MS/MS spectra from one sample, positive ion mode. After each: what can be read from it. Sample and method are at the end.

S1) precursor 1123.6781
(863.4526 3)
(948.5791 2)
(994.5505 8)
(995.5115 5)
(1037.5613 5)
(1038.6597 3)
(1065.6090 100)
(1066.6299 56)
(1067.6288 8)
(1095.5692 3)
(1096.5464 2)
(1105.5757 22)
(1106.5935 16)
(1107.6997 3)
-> Peaks explained: 1037.5613 C54H78N8NaO11+, 995.5115 C51H72N8NaO11+, 994.5505 C54H77N5NaO11+. [M+Na]+ of C60H92N8O11; a weak lead is Aureobasidin A, CCC(C)C1NC(=O)C2CCCN2C(=O)C(Cc2ccccc2)N(C)C(=O)C(Cc2ccccc2)NC(=O)C(C(C)C)N(C)C(=O)C(C(C)CC)OC(=O)C(C(C)(C)O)N(C)C(=O)C(CC(C)C)NC(=O)C(C(C)C)N(C)C1=O or something close to it. Confidence 0.60. Retention time: 2954 s. CE 35.
Structure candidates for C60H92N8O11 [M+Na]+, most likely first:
- Aureobasidin A, CCC(C)C1NC(=O)C2CCCN2C(=O)C(Cc2ccccc2)N(C)C(=O)C(Cc2ccccc2)NC(=O)C(C(C)C)N(C)C(=O)C(C(C)CC)OC(=O)C(C(C)(C)O)N(C)C(=O)C(CC(C)C)NC(=O)C(C(C)C)N(C)C1=O 16%
- none of these 84%

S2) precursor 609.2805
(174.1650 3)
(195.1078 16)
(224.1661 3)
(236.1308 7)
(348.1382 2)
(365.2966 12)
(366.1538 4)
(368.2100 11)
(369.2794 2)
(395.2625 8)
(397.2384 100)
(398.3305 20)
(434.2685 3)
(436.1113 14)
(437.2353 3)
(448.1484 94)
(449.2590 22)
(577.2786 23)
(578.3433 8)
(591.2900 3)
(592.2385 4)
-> Tentatively Reserpine, COC(=O)C1C2CC3c4[nH]c5cc(OC)ccc5c4CCN3CC2CC(OC(=O)c2cc(OC)c(OC)c(OC)c2)C1OC (C33H40N2O9, [M+H]+). This scan alone may not settle the call. Confidence 0.50. Retention time: 2954 s. CE 35.
Structure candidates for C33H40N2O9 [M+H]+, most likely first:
- Reserpine, COC(=O)C1C2CC3c4[nH]c5cc(OC)ccc5c4CCN3CC2CC(OC(=O)c2cc(OC)c(OC)c(OC)c2)C1OC 50%
- Methoserpidine, COC(=O)C1C2CC3c4[nH]c5ccc(OC)cc5c4CCN3CC2CC(OC(=O)c2cc(OC)c(OC)c(OC)c2)C1OC 5%
- none of these 45%

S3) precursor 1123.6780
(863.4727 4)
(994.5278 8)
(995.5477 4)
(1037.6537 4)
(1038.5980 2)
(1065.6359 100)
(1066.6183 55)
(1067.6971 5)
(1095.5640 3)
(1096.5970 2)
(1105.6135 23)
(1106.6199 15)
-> [M+Na]+ of C60H92N8O11; a weak lead is Aureobasidin A, CCC(C)C1NC(=O)C2CCCN2C(=O)C(Cc2ccccc2)N(C)C(=O)C(Cc2ccccc2)NC(=O)C(C(C)C)N(C)C(=O)C(C(C)CC)OC(=O)C(C(C)(C)O)N(C)C(=O)C(CC(C)C)NC(=O)C(C(C)C)N(C)C1=O or something close to it. Confidence 0.60. Retention time: 2952 s. CE 35.

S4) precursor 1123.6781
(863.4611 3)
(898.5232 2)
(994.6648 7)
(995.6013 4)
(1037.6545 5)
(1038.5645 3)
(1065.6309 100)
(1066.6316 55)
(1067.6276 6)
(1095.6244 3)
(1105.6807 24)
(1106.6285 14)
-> [M+Na]+ of C60H92N8O11; a weak lead is Aureobasidin A, CCC(C)C1NC(=O)C2CCCN2C(=O)C(Cc2ccccc2)N(C)C(=O)C(Cc2ccccc2)NC(=O)C(C(C)C)N(C)C(=O)C(C(C)CC)OC(=O)C(C(C)(C)O)N(C)C(=O)C(CC(C)C)NC(=O)C(C(C)C)N(C)C1=O or something close to it. This scan alone may not settle the call. Confidence 0.68. Retention time: 2956 s. CE 35.
Structure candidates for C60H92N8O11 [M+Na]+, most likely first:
- Aureobasidin A, CCC(C)C1NC(=O)C2CCCN2C(=O)C(Cc2ccccc2)N(C)C(=O)C(Cc2ccccc2)NC(=O)C(C(C)C)N(C)C(=O)C(C(C)CC)OC(=O)C(C(C)(C)O)N(C)C(=O)C(CC(C)C)NC(=O)C(C(C)C)N(C)C1=O 68%
- none of these 32%

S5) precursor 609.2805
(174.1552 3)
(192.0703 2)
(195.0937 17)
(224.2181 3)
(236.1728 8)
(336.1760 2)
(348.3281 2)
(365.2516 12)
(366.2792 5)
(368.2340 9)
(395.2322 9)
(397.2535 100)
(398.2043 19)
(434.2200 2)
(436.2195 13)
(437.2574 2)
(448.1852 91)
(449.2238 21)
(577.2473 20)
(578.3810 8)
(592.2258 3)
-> Tentatively Reserpine, COC(=O)C1C2CC3c4[nH]c5cc(OC)ccc5c4CCN3CC2CC(OC(=O)c2cc(OC)c(OC)c(OC)c2)C1OC (C33H40N2O9, [M+H]+). This scan alone may not settle the call. Confidence 0.52. Retention time: 2957 s. CE 35.
Structure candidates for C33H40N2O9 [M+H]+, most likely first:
- Reserpine, COC(=O)C1C2CC3c4[nH]c5cc(OC)ccc5c4CCN3CC2CC(OC(=O)c2cc(OC)c(OC)c(OC)c2)C1OC 52%
- Methoserpidine, COC(=O)C1C2CC3c4[nH]c5ccc(OC)cc5c4CCN3CC2CC(OC(=O)c2cc(OC)c(OC)c(OC)c2)C1OC 16%
- none of these 32%

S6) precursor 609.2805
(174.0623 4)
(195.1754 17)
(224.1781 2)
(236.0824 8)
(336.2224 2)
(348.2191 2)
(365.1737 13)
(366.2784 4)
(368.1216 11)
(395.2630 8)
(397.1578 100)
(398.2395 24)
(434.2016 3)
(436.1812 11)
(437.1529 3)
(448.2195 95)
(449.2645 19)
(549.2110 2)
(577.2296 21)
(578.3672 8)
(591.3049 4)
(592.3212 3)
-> Tentatively Reserpine, COC(=O)C1C2CC3c4[nH]c5cc(OC)ccc5c4CCN3CC2CC(OC(=O)c2cc(OC)c(OC)c(OC)c2)C1OC (C33H40N2O9, [M+H]+). This scan alone may not settle the call. Confidence 0.52. Retention time: 2952 s. CE 35.
Structure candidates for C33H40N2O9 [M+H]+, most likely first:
- Reserpine, COC(=O)C1C2CC3c4[nH]c5cc(OC)ccc5c4CCN3CC2CC(OC(=O)c2cc(OC)c(OC)c(OC)c2)C1OC 52%
- Methoserpidine, COC(=O)C1C2CC3c4[nH]c5ccc(OC)cc5c4CCN3CC2CC(OC(=O)c2cc(OC)c(OC)c(OC)c2)C1OC 14%
- none of these 34%

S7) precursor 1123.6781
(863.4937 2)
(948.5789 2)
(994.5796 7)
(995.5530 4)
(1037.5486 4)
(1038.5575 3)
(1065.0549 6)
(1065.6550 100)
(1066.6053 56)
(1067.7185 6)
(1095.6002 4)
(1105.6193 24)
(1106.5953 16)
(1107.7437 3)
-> Ion formula probably C60H92N8NaO11+. This scan alone may not settle the call. Retention time: 2951 s. CE 35.

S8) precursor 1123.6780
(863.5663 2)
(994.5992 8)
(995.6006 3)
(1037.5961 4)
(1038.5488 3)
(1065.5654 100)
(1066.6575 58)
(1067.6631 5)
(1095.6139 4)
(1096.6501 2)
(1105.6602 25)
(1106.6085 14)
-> Losses from the precursor: H2O to 1105.6602. Ion formula probably C60H92N8NaO11+. This scan alone may not settle the call. Some main peaks are unassigned, so the spectrum may be mixed. Retention time: 2957 s. CE 35.

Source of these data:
Organism listed for the study: Cucurbita maxima
Acquired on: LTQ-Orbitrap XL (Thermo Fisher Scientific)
Sample: organism: Cucurbita maxima; isolate: KDRI2022_SE67_CM0001; tissue: fruit; treatment: raw
Study: LC-MS analysis of boiled squash
Repository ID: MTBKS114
